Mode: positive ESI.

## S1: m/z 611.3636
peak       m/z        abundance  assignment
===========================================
1          443.1771   13         C28H28O3P+ (C12H24 lost)
2          499.2399   100        C32H36O3P+ (C8H16 lost)
3          555.3024   23         C36H44O3P+ (C4H8 lost)
What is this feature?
Ion formula probably C40H52O3P+. Eluted at 997 s.
Structure candidates for C40H51O3P [M+H]+, most likely first: CC(C)(C)c1ccc(OP(Oc2ccc(-c3ccccc3)cc2)Oc2ccc(C(C)(C)C)cc2C(C)(C)C)c(C(C)(C)C)c1 (in silico): 0.10; none of these: 0.90

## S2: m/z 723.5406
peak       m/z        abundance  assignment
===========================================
1          146.9820   12         C2H5NaO4P+
2          540.4758   100
3          664.4690   40         C36H68NNaO6P+ (C3H9N lost)
Which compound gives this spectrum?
A weak lead: SM 34:2;O2, C39H77N2O6P, [M+Na]+. Eluted at 983 s.

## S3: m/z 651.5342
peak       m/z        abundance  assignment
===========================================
1          157.0539   8
2          171.0911   9
3          185.0791   9
4          199.0879   9
5          211.1070   8
6          267.1865   9
7          293.2062   9
8          341.3055   100        C21H41O3+
9          367.2346   17
10         651.5416   32         C43H71O4+ (precursor)
What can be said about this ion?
Ion C43H71O4+, likely [M+H-H2O]+ of C43H72O5; structure open. Class: Glycerolipids. A better scan would help confirm this. Eluted at 1007 s.

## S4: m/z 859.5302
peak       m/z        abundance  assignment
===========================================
1          282.9492   100        C6H4O11P+
2          577.5137   36         C35H70NaO4+
3          599.4924   39
4          617.4932   7          C42H65O3+
Which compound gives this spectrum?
Ion formula probably C43H81NaO13P+. Class: Glycerophospholipids. Eluted at 1016 s.

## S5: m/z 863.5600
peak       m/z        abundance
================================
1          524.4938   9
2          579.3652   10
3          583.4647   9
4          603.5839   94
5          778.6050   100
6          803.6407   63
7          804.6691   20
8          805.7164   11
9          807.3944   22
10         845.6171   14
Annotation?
Ion formula probably C45H84O13P+. A better scan would help confirm this. Much of the strong signal is not assigned to this ion. Eluted at 1050 s.

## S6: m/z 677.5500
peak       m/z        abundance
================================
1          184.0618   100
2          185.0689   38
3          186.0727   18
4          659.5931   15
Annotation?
Ion formula probably C37H76N2O6P+. The selected precursor is its M+2 isotope peak. Eluted at 973 s.

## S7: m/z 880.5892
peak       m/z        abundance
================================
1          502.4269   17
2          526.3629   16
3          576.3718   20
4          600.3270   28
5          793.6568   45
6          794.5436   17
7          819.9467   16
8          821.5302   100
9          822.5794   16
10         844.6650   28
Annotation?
Ion formula probably C45H87NO13P+. Much of the strong signal is not assigned to this ion. Eluted at 1045 s.

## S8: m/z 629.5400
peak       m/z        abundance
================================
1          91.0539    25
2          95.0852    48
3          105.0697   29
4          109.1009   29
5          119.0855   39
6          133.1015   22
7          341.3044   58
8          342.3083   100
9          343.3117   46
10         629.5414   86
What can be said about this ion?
Ion formula probably C41H71O4+. The selected precursor is its M+2 isotope peak. Eluted at 1033 s.

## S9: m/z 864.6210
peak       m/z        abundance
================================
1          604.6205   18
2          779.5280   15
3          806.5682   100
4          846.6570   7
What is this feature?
Ion formula probably C46H90NO11S+. A better scan would help confirm this. Much of the strong signal is not assigned to this ion. Eluted at 1042 s.

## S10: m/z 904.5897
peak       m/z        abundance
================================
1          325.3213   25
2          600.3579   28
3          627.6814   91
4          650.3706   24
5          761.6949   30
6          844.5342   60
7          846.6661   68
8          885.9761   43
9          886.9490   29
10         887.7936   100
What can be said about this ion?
Ion formula probably C47H87NO13P+. Eluted at 1029 s.

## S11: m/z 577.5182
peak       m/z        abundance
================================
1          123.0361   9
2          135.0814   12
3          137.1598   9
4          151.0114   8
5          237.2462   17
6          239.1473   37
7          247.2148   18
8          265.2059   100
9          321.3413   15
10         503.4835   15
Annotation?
Composition C37H69O4+; not identified further. A better scan would help confirm this. Eluted at 1019 s.

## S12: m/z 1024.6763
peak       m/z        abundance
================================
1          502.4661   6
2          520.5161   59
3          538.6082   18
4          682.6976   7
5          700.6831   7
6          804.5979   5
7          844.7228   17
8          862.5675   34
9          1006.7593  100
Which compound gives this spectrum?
Ion formula probably C52H98NO18+. Much of the strong signal is not assigned to this ion. Eluted at 1073 s.

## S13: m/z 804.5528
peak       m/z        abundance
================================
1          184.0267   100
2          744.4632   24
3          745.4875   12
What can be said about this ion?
Ion formula probably C46H79NO8P+. A better scan would help confirm this. Eluted at 994 s.

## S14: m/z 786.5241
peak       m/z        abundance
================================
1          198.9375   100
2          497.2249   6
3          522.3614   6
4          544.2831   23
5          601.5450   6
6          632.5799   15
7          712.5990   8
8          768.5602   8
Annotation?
Ion formula probably C40H78NNaO10P+. This ion alone may not settle the call. Eluted at 977 s.

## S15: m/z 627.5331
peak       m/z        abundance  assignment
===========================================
1          91.0538    20         C7H7+
2          93.0695    14         C7H9+
3          95.0852    30         C7H11+
4          105.0697   17         C8H9+
5          109.1009   18         C8H13+
6          119.0854   23         C9H11+
7          133.1011   19         C10H13+
8          203.1791   21         C15H23+
9          341.3047   100        C21H41O3+
10         627.5345   38         C41H71O4+ (precursor)
What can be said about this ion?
Ion formula probably C41H71O4+. Eluted at 1037 s.

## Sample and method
Organism or sample type: Homo sapiens
Mass spectrometer: LTQ Velos ETD
Study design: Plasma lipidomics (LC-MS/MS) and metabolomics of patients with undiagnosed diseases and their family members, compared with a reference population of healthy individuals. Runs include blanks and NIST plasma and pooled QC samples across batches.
Material: blood plasma
Method: LC-MS/MS lipidomics, positive mode
Clinical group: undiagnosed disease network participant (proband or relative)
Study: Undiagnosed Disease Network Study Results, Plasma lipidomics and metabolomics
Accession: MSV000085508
